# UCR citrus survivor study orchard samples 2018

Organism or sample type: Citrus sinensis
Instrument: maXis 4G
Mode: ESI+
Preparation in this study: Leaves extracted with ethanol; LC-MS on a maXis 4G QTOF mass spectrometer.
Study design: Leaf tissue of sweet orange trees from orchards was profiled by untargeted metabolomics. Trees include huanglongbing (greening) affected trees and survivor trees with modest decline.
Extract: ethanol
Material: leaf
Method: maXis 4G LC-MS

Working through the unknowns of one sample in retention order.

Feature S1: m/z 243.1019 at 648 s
115.052   3 / 128.064   2 / 129.069   1 / 131.028   1 / 131.049   15 (C9H7O+) / 133.062   1 / 145.066   2 (C10H9O+) / 147.043   2 (C9H7O2+) / 149.097   1 / 154.071   1 / 155.085   1 / 158.074   2 / 159.044   7 (C10H7O2+) / 161.055   2 / 169.806   1 / 173.058   6 / 175.039   8 (C10H7O3+) / 177.056   2 / 187.039   7 (C11H7O3+) / 187.076   1 / 188.043   2 / 188.073   1 / 189.056   37 / 190.055   2 / 199.035   3 / 199.070   1 / 200.082   3 / 201.055   14 (C12H9O3+) / 203.068   2 / 211.077   4 / 213.053   4 / 213.093   2 / 215.071   4 (C13H11O3+) / 227.069   3 (C14H11O3+) / 229.084   2 / 243.102   100 (C15H15O3+ precursor)
Interpretation: Ion formula C15H15O3+; adduct and structure open. Class: Coumarins and derivatives. (p = 1.00)

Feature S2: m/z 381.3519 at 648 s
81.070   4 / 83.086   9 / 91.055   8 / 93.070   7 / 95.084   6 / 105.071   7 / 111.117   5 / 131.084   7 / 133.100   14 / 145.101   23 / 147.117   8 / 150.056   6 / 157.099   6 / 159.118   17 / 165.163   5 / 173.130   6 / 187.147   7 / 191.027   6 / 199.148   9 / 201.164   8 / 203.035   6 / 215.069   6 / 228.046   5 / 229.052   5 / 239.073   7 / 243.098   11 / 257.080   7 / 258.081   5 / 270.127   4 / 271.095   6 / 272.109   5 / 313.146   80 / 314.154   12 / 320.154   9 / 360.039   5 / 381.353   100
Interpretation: Best ion formula, uncertain: C28H45+. A better scan would help confirm this.

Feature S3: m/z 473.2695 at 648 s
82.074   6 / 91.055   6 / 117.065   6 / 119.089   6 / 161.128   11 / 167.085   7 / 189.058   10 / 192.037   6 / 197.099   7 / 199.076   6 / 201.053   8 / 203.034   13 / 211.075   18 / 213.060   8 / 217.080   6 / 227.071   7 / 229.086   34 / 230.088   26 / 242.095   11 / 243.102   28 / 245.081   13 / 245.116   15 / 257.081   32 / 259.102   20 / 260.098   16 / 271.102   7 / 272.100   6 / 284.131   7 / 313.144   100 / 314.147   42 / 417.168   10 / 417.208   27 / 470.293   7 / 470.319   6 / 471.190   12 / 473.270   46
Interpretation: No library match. No formula scored well. Low-mass fragments fit 161.128 C7H17N2O2+, 117.065 C4H9N2O2+.

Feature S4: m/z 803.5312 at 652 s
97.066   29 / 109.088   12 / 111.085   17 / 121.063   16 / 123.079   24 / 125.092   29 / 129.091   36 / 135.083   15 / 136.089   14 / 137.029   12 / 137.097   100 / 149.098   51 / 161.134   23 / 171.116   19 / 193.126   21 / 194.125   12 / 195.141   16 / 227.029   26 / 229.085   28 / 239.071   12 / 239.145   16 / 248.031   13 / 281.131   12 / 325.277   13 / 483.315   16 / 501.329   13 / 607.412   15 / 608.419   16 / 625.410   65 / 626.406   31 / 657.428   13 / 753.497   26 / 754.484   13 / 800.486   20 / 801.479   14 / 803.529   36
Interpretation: Best ion formula, uncertain: C46H75O11+.

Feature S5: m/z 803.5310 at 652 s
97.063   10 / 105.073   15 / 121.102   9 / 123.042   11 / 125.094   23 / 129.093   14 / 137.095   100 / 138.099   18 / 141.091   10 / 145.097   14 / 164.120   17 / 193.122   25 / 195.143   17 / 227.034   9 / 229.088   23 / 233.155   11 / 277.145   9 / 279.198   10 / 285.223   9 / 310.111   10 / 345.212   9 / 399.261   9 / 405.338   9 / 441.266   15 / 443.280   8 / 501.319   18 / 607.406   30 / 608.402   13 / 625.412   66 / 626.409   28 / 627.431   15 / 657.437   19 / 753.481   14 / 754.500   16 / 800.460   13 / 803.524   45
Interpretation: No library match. No formula scored well. Low-mass fragments fit 145.097 C6H13N2O2+, 141.091 C8H13O2+, 121.102 C9H13+.

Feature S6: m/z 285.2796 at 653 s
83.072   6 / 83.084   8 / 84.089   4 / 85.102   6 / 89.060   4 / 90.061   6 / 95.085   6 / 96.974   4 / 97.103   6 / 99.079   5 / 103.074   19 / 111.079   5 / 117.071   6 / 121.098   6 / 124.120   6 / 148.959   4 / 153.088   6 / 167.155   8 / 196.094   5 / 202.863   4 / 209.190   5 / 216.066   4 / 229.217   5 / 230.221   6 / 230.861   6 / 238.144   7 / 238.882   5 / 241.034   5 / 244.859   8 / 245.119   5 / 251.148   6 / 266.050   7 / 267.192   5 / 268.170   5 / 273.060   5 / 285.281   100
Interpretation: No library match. No formula scored well. Precursor loses C4H8 to 229.217. Low-mass fragments fit 89.060 C4H9O2+, 85.102 C6H13+. Possible markers: 89.060 (polyethylene glycol unit).

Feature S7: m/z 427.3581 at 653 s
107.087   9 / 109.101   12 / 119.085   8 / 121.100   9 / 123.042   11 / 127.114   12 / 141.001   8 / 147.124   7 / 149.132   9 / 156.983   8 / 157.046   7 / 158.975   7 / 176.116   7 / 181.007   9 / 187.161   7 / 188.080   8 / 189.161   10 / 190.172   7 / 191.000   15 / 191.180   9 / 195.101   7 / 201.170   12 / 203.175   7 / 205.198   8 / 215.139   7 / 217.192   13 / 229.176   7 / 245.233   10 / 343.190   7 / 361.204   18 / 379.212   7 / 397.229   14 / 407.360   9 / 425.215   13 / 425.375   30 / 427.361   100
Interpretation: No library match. No formula scored well. Low-mass fragments fit 149.132 C11H17+, 147.124 C5H15N4O+, 121.100 C9H13+, 119.085 C9H11+, 109.101 C8H13+.

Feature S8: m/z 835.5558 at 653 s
85.064   7 (C5H9O+) / 97.066   8 (C6H9O+) / 121.101   8 (C9H13+) / 125.097   7 (C8H13O+) / 129.091   21 (C7H13O2+) / 133.101   4 (C10H13+) / 135.079   4 / 136.089   6 / 137.096   100 (C9H13O+) / 138.101   8 / 139.112   5 (C9H15O+) / 149.096   26 (C10H13O+) / 149.132   7 (C11H17+) / 165.128   4 / 193.122   38 (C12H17O2+) / 195.138   28 (C12H19O2+) / 217.120   4 / 279.189   4 / 317.215   6 / 339.218   7 / 401.269   4 (C25H37O4+) / 441.261   8 (C27H37O5+) / 443.274   5 (C34H35+) / 501.319   8 (C30H45O6+) / 607.400   25 / 608.403   11 / 609.408   6 / 625.410   35 / 626.414   20 (C38H58O7+•) / 627.409   6 (C34H59O10+) / 753.492   27 (C45H69O9+) / 754.497   13 / 755.503   5 / 803.528   29 (C46H75O11+) / 804.531   18 / 805.536   5
Interpretation: Best ion formula, uncertain: C47H79O12+. (p = 0.79)

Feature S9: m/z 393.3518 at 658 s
81.068   21 / 83.086   100 (C6H11+) / 84.090   5 / 97.101   17 (C7H13+) / 105.069   4 / 107.087   5 / 109.099   2 / 123.115   3 / 129.073   4 / 133.099   3 / 139.149   10 / 143.086   3 / 145.104   7 / 147.116   5 (C11H15+) / 148.120   3 / 149.132   3 / 157.102   9 (C12H13+) / 158.108   3 / 159.117   5 (C12H15+) / 163.153   3 / 175.147   5 (C13H19+) / 193.201   3 / 199.147   2 / 203.180   3 / 209.077   3 / 211.152   5 / 213.055   6 / 213.165   3 / 239.181   3 / 253.193   8 / 254.202   3 / 255.205   4 / 267.115   3 / 295.241   9 (C22H31+) / 309.257   12 (C23H33+) / 393.354   76 (C29H45+ precursor)
Interpretation: Best ion formula, uncertain: C29H45+. Another ion of the same compound would help confirm this. (p = 0.76)

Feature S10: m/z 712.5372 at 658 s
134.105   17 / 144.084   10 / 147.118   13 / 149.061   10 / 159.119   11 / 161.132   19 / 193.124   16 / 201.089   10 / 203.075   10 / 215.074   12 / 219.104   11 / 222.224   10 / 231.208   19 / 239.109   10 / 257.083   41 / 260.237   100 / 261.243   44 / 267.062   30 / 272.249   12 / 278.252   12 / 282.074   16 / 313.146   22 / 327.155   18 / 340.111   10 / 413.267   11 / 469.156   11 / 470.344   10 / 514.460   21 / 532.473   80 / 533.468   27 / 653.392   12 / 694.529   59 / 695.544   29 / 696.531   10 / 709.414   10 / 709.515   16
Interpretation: A weak lead: HexCer 34:3;O3, C40H73NO9, [M+H]+.

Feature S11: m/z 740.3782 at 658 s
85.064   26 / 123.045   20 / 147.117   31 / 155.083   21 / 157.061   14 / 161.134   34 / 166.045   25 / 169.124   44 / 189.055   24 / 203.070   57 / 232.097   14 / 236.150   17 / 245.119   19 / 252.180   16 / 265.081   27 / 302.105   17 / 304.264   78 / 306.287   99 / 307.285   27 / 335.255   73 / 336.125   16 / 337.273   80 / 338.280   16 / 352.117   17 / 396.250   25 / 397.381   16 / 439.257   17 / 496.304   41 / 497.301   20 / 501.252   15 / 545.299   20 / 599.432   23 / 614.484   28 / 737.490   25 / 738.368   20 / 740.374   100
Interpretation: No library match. No formula scored well. Low-mass fragments fit 157.061 C6H9N2O3+, 147.117 C11H15+.

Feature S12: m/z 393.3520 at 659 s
81.069   20 (C6H9+) / 83.086   99 (C6H11+) / 84.088   5 / 95.084   4 / 97.101   14 (C7H13+) / 105.072   3 / 107.085   5 (C8H11+) / 109.101   5 (C8H13+) / 111.112   3 / 119.083   3 / 123.115   3 / 133.101   9 (C10H13+) / 134.066   3 / 139.147   12 (C10H19+) / 143.085   4 (C11H11+) / 145.102   8 / 147.114   4 / 151.148   4 / 157.103   7 / 159.117   6 (C12H15+) / 161.131   3 / 165.159   4 / 169.104   3 / 173.130   3 / 201.163   3 / 213.166   3 / 229.195   3 / 239.182   6 / 253.191   6 / 255.209   3 / 256.222   3 / 295.241   15 (C22H31+) / 296.242   3 / 309.259   17 (C23H33+) / 391.270   6 / 393.352   100 (C29H45+ precursor)
Interpretation: Best ion formula, uncertain: C29H45+. (p = 0.83).
Chance of each structure: 7alpha-Hydroxystigmasterol, CCC(C=CC(C)C1CCC2C3C(O)C=C4CC(O)CCC4(C)C3CCC12C)C(C)C as [M+H-2H2O]+ 0.08 | CCC(C=CC(C)C1CCC2C3C=CC4=CC=CCC4(C)C3CCC12C)C(C)C as [M+H]+ 0.05 | CCC(C=CC(C)C1CCC2C3CC=C4CC(O)CC(O)C4(C)C3CCC12C)C(C)C as [M+H-2H2O]+ 0.05 | none of these 0.82

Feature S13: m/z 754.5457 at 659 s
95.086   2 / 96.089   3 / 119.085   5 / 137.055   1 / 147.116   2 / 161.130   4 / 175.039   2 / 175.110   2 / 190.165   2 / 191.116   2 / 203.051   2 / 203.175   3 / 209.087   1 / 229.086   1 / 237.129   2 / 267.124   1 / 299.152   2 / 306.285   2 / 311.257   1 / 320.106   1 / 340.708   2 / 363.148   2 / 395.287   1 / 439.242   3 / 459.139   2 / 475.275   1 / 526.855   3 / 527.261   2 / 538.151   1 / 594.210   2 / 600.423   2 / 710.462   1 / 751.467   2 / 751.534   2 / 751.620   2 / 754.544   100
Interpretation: Best ion formula, uncertain: C40H77NNaO10+. A better scan would help confirm this.

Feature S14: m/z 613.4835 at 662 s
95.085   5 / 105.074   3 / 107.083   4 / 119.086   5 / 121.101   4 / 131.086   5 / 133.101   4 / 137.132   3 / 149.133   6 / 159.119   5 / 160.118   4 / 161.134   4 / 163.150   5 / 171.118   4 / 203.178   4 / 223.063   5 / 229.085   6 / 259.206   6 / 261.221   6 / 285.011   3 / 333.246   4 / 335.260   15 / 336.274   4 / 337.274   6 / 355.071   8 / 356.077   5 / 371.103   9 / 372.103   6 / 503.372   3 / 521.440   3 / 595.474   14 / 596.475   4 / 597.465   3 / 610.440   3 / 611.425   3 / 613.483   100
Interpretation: Ion formula C39H65O5+; adduct and structure open. A better scan would help confirm this.

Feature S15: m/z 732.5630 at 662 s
119.084   3 / 245.222   2 / 250.256   2 / 262.253   19 (C18H32N+) / 263.240   5 / 272.258   5 (C16H34NO2+) / 280.266   16 / 281.268   3 / 298.275   9 (C18H36NO2+) / 299.276   2 / 314.270   3 / 316.286   2 / 534.486   7 (C34H64NO3+) / 535.494   3 / 552.502   27 / 553.502   10 / 570.510   100 (C34H68NO5+) / 571.512   38 / 572.521   6
Interpretation: Probably HexCer 34:1;O4, C40H77NO10, as [M+H]+. A better scan would help confirm this. (p = 0.70)

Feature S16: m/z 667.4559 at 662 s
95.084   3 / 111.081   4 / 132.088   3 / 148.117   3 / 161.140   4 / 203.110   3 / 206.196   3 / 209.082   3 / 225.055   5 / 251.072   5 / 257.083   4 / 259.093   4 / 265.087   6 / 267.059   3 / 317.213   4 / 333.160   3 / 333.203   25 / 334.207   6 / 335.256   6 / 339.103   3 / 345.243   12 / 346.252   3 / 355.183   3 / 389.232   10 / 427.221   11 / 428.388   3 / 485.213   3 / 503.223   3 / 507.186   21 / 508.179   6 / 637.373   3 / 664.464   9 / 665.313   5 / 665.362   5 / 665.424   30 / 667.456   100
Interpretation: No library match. No formula scored well. Low-mass fragments fit 161.140 C6H17N4O+, 111.081 C7H11O+.
